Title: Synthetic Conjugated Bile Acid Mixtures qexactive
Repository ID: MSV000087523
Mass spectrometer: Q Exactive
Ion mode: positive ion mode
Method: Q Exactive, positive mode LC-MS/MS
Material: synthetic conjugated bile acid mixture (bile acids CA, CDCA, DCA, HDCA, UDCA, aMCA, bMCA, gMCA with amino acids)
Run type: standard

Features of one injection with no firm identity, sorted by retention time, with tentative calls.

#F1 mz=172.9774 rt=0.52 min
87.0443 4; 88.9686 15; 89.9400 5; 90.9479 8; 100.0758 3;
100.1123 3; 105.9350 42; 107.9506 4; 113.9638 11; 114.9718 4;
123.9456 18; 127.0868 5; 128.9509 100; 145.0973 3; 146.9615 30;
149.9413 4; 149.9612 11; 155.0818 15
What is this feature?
Likely inorganic or metal-containing ion. Estimated probability 0.80.

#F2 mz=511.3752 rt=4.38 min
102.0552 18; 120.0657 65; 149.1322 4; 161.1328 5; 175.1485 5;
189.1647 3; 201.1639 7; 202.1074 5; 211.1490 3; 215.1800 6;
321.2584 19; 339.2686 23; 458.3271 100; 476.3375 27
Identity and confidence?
Fragment formulas: 476.3375 C28H46NO5+, 458.3271 C28H44NO4+, 120.0657 C4H10NO3+, 102.0552 C4H8NO2+. [M+NH4]+ of C28H47NO6; probably Thr-UDCA, CC(O)C(NC(=O)CCC(C)C1CCC2C3C(O)CC4CC(O)CCC4(C)C3CCC12C)C(=O)O or a near isomer. Class: Steroids and steroid derivatives. Estimated probability 0.86.
Ranked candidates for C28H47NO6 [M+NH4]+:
  0.31 Thr-UDCA, CC(O)C(NC(=O)CCC(C)C1CCC2C3C(O)CC4CC(O)CCC4(C)C3CCC12C)C(=O)O
  0.05 Thr-DCA, CC(O)C(NC(=O)CCC(C)C1CCC2C3CCC4CC(O)CCC4(C)C3CC(O)C12C)C(=O)O
  0.05 Thr-HDCA, CC(O)C(NC(=O)CCC(C)C1CCC2C3CC(O)C4CC(O)CCC4(C)C3CCC12C)C(=O)O (in silico)
  0.59 not listed

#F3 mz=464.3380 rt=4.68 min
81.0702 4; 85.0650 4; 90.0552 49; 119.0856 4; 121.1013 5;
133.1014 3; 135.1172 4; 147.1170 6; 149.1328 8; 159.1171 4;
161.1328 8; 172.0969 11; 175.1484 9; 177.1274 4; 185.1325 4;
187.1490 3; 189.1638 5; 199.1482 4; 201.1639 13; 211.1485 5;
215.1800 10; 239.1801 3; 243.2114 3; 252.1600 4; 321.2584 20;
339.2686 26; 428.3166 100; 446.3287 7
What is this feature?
[M+H]+ of C27H45NO5; probably Ala-DCA, CC(NC(=O)CCC(C)C1CCC2C3CCC4CC(O)CCC4(C)C3CC(O)C12C)C(=O)O or a near isomer. Estimated probability 0.89.

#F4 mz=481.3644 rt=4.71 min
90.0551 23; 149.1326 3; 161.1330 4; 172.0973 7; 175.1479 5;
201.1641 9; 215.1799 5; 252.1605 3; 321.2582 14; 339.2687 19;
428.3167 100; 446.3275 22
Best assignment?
Assigned ions: 446.3275 C27H44NO4+, 428.3167 C27H42NO3+, 90.0551 C3H8NO2+. [M+NH4]+ of C27H45NO5; probably Alanine conjugated chenodeoxycholic acid, CC(NC(=O)CCC(C)C1CCC2C3C(O)CC4CC(O)CCC4(C)C3CCC12C)C(=O)O or a near isomer. Estimated probability 0.72.
Ranked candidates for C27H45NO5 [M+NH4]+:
  0.29 Alanine conjugated chenodeoxycholic acid, CC(NC(=O)CCC(C)C1CCC2C3C(O)CC4CC(O)CCC4(C)C3CCC12C)C(=O)O
  0.13 Ala-HDCA, CC(NC(=O)CCC(C)C1CCC2C3CC(O)C4CC(O)CCC4(C)C3CCC12C)C(=O)O (in silico)
  0.06 COC(=O)CNC(=O)CCC(C)C1CCC2C3C(O)CC4CC(O)CCC4(C)C3CCC12C
  0.04 Sarcoursodeoxycholic acid, CC(CCC(=O)N(C)CC(=O)O)C1CCC2C3C(O)CC4CC(O)CCC4(C)C3CCC12C
  0.48 not listed

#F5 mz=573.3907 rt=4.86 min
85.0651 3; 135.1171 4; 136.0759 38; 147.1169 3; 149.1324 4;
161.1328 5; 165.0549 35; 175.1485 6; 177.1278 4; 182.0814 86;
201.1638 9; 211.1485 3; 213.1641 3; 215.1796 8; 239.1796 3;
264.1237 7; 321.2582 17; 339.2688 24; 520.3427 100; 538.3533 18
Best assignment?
Main product ions: 520.3427 C33H46NO4+, 182.0814 C9H12NO3+, 165.0549 C9H9O3+, 136.0759 C8H10NO+. [M+NH4]+ of C33H49NO6; probably Tyr-DCA, CC(CCC(=O)NC(Cc1ccc(O)cc1)C(=O)O)C1CCC2C3CCC4CC(O)CCC4(C)C3CC(O)C12C or a near isomer. Estimated probability 0.86.

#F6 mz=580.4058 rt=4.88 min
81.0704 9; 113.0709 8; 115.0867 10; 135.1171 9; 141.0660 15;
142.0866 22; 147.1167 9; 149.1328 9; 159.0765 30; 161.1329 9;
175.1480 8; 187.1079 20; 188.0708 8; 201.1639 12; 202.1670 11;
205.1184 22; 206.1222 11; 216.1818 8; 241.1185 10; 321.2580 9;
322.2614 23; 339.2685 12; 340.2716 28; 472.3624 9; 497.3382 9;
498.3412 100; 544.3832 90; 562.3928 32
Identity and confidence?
Low-mass fragments fit 159.0765 C6H11N2O3+, 142.0866 C7H12NO2+, 141.0660 C6H9N2O2+, 115.0867 C5H11N2O+, 81.0704 C6H9+.

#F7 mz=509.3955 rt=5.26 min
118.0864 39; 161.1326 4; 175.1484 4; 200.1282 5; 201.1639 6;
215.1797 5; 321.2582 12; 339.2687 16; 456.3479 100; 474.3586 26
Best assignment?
Main product ions: 456.3479 C29H46NO3+, 118.0864 C5H12NO2+. [M+NH4]+ of C29H49NO5; probably Val-UDCA, CC(C)C(NC(=O)CCC(C)C1CCC2C3C(O)CC4CC(O)CCC4(C)C3CCC12C)C(=O)O or a near isomer. Estimated probability 0.85.
Ranked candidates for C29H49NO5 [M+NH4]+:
  0.22 Val-UDCA, CC(C)C(NC(=O)CCC(C)C1CCC2C3C(O)CC4CC(O)CCC4(C)C3CCC12C)C(=O)O
  0.08 Val-HDCA, CC(C)C(NC(=O)CCC(C)C1CCC2C3CC(O)C4CC(O)CCC4(C)C3CCC12C)C(=O)O (in silico)
  0.70 not listed

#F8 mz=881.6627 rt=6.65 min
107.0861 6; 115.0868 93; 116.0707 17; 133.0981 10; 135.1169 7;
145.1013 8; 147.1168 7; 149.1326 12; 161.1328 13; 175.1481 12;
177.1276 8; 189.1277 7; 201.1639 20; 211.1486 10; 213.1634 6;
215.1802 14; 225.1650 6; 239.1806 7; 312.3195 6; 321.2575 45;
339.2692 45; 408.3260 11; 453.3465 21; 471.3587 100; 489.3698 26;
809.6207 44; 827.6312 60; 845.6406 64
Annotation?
Likely formula C53H88N2O8 ([M+H]+, ion C53H89N2O8+). Class: Steroids and steroid derivatives. Estimated probability 0.86.
Ranked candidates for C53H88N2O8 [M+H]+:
  0.14 CC(CCC(=O)NCCCC(NC(=O)CCC(C)C1CCC2C3CCC4CC(O)CCC4(C)C3CC(O)C12C)C(=O)O)C1CCC2C3CCC4CC(O)CCC4(C)C3CC(O)C12C (in silico)
  0.08 CC(CCC(=O)NCCCC(NC(=O)CCC(C)C1CCC2C3C(O)CC4CC(O)CCC4(C)C3CCC12C)C(=O)O)C1CCC2C3C(O)CC4CC(O)CCC4(C)C3CCC12C (in silico)
  0.78 not listed

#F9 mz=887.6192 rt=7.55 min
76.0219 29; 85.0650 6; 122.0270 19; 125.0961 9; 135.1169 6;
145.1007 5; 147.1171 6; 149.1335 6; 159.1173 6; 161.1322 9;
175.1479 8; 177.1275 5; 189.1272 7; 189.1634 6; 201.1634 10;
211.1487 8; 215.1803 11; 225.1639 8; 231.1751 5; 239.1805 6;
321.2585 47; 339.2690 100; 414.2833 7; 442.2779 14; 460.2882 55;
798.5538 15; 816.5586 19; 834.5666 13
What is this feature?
Low-mass fragments fit 161.1322 C12H17+, 147.1171 C11H15+, 135.1169 C10H15+, 125.0961 C8H13O+, 85.0650 C5H9O+.
